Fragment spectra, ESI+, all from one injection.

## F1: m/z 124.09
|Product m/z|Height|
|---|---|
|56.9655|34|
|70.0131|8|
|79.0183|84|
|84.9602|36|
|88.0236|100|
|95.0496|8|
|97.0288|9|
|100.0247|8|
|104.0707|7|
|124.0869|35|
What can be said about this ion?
Small ions: 95.0496 C6H7O+. No formula scored well. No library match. RT 2.4 min.

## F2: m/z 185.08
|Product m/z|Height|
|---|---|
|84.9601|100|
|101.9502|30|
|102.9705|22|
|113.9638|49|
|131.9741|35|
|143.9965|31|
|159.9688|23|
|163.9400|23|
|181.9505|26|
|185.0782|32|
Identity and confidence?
Reads as inorganic or metal-containing ion. A better scan would help confirm this. RT 2.4 min.

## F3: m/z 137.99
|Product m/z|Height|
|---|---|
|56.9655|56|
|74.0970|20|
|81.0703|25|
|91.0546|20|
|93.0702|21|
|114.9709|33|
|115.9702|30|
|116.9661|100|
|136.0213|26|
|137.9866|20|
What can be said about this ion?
No formula scored well. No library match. RT 2.5 min.

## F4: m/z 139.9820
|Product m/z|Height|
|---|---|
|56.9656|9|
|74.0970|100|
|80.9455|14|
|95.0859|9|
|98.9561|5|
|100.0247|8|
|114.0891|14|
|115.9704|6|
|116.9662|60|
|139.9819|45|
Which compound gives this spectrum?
Reads as inorganic or metal-containing ion. RT 2.5 min.

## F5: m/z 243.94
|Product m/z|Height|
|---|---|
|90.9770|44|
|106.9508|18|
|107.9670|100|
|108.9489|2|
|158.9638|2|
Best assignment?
Reads as inorganic or metal-containing ion. RT 2.5 min.

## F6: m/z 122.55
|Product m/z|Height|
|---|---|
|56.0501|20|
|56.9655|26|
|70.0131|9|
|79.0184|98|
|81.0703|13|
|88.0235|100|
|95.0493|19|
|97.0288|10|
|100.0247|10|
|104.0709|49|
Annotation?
No formula scored well. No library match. RT 2.5 min.

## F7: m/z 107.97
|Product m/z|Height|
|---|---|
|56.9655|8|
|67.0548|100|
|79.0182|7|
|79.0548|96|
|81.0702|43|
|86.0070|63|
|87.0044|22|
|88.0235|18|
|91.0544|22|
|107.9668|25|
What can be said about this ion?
No formula scored well. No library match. RT 2.5 min.

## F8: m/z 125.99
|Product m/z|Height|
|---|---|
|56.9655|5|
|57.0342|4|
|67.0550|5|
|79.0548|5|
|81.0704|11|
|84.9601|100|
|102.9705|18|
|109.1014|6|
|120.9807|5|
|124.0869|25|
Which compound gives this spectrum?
No formula scored well. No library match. RT 2.5 min.

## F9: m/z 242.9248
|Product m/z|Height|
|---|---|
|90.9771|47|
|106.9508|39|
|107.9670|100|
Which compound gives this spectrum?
Reads as inorganic or metal-containing ion. RT 2.5 min.

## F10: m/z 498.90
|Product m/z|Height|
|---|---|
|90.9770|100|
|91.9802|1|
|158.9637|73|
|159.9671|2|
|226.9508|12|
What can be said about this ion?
Probably not a sample metabolite as such: salt cluster ion, C7H3O10F6Na6+. RT 2.5 min.

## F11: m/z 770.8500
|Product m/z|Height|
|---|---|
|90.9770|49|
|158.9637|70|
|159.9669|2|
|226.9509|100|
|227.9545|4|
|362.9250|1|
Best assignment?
Probably not a sample metabolite as such: salt cluster ion, C11H7O18F6Na10+. A better scan would help confirm this. RT 2.5 min.

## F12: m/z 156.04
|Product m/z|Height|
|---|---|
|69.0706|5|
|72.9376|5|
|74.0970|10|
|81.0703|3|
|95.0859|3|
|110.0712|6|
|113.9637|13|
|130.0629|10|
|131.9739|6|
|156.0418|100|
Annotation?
No formula scored well. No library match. RT 2.5 min.

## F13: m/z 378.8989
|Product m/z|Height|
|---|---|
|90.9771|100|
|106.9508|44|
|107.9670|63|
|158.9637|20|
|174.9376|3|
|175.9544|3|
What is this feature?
Reads as inorganic or metal-containing ion. RT 2.5 min.

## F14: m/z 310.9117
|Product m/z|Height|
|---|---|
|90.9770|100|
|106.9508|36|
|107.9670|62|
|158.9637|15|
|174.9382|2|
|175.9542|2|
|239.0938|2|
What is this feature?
Reads as inorganic or metal-containing ion. RT 2.5 min.

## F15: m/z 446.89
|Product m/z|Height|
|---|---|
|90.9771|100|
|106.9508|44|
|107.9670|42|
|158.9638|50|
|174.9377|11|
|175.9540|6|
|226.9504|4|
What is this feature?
Reads as inorganic or metal-containing ion. RT 2.5 min.

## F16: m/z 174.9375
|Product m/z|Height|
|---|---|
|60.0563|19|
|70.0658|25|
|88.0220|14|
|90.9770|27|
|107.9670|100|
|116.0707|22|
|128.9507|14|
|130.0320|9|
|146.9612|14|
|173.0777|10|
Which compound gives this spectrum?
Probably not a sample metabolite as such: salt cluster ion, C2H2O4Na2K+. A better scan would help confirm this. RT 2.5 min.

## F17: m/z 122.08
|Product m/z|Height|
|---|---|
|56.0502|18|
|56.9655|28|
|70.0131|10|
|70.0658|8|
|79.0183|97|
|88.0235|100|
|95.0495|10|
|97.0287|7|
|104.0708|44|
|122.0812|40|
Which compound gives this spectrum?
Small ions: 104.0708 C4H10NO2+. No formula scored well. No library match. RT 2.5 min.

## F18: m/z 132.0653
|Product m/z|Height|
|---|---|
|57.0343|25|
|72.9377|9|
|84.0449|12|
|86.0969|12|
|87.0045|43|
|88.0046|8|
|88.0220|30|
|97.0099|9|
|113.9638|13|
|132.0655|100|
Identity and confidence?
Small ions: 84.0449 C4H6NO+. Possible markers: 84.0449 (glutamate or glutamine fragment). No formula scored well. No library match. RT 2.5 min.

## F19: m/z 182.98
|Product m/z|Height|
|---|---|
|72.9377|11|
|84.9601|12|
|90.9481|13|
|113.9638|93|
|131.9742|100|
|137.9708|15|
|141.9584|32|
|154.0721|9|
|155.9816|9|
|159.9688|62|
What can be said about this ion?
Reads as inorganic or metal-containing ion. RT 2.5 min.

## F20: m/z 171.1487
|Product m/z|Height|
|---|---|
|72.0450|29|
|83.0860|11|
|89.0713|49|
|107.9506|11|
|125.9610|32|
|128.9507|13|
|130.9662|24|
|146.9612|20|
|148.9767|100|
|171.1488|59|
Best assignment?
Small ions: 89.0713 C3H9N2O+, 83.0860 C6H11+, 72.0450 C3H6NO+. No formula scored well. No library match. RT 2.5 min.

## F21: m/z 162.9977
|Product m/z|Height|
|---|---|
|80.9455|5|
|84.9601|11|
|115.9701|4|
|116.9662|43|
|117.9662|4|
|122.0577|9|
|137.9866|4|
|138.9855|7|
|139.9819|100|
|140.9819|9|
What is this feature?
Reads as inorganic or metal-containing ion. RT 2.6 min.

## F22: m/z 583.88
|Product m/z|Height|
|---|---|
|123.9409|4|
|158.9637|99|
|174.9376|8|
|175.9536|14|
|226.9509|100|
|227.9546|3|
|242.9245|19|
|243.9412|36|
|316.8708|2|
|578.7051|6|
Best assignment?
Reads as inorganic or metal-containing ion. RT 2.6 min.

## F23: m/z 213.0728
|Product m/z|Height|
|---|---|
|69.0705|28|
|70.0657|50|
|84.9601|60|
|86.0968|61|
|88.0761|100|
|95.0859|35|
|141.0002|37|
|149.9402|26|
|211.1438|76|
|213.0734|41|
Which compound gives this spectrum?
Small ions: 69.0705 C5H9+. No formula scored well. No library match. RT 2.6 min.

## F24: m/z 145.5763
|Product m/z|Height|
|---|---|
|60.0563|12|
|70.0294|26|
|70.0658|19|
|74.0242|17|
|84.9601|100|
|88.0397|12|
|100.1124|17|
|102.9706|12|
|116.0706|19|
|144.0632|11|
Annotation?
No formula scored well. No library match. RT 2.6 min.

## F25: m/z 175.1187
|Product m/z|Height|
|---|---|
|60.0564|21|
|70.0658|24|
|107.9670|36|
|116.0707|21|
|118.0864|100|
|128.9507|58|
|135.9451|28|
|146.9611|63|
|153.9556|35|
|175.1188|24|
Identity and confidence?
Small ions: 118.0864 C5H12NO2+, 116.0707 C5H10NO2+, 70.0658 C4H8N+. Possible markers: 70.0658 (proline immonium). No formula scored well. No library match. RT 2.6 min.

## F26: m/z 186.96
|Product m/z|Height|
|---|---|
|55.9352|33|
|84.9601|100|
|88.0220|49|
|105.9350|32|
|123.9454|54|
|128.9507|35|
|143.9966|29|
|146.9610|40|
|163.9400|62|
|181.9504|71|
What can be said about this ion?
Reads as inorganic or metal-containing ion. RT 2.6 min.

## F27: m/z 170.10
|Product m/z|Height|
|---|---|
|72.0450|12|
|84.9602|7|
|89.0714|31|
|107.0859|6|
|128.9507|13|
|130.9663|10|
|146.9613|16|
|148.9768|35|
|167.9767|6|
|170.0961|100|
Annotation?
Small ions: 107.0859 C8H11+, 89.0714 C3H9N2O+. No formula scored well. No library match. RT 2.6 min.

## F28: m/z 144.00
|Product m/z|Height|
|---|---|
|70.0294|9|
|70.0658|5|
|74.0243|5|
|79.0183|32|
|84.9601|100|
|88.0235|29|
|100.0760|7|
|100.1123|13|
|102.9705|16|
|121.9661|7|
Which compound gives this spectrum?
Small ions: 70.0294 C3H4NO+. No formula scored well. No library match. RT 2.6 min.

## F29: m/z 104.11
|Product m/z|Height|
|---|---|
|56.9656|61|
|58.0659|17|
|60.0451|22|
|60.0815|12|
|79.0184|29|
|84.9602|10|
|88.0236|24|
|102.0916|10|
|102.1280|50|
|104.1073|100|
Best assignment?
No formula scored well. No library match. RT 2.6 min.

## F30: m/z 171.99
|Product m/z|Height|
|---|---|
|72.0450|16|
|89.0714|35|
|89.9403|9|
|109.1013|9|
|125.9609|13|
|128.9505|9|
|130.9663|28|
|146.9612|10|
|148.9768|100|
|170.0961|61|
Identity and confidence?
Probably not a sample metabolite as such: iron adduct ion, FeC2H9N2O2Na+. RT 2.6 min.

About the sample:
Organism or sample type: Nostoc punctiforme
MS platform: Q Exactive
Preparation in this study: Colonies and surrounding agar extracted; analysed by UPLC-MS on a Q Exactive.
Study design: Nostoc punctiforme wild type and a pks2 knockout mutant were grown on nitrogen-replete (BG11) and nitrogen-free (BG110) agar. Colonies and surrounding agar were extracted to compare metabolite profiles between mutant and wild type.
This injection: genotype: pks2 knockout; strain: ATCC 29133 (PCC 73102); extract: colony and surrounding agar; medium: BG11 agar (with nitrogen)
Title: Nostoc punctiforme ATCC 29133
